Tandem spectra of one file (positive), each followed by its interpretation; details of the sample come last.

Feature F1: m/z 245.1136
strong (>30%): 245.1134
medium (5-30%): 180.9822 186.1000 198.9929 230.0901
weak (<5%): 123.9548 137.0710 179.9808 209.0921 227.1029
Precursor loses H2O to 227.1029, 2 H2O to 209.0921. Fragments: 227.1029 C10H15N2O4+, 209.0921 C10H13N2O3+, 137.0710 C7H9N2O+. Tentatively Palythine, COC1=C(N)CC(O)(CO)CC1=NCC(=O)O (C10H16N2O5, [M+H]+). Likely class: Carboxylic acids and derivatives. It comes off at 50 s.
Chance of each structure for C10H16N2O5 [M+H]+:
Palythine, COC1=C(N)CC(O)(CO)CC1=NCC(=O)O, p=0.55
not listed, p=0.45

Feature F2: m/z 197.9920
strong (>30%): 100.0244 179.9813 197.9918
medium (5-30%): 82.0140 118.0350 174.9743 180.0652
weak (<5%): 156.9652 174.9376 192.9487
Precursor loses H2O to 179.9813, SO3 to 118.0350. It comes off at 50 s.

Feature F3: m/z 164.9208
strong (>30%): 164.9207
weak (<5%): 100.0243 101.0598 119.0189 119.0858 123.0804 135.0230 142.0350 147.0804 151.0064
No confident match or formula. It comes off at 51 s.

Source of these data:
Source given for the study: environmental samples
Acquired on: Q Exactive
Preparation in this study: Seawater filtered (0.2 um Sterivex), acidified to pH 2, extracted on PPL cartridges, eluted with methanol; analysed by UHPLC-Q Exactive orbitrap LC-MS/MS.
Setting: dark incubation experiment
Time: initial
Material: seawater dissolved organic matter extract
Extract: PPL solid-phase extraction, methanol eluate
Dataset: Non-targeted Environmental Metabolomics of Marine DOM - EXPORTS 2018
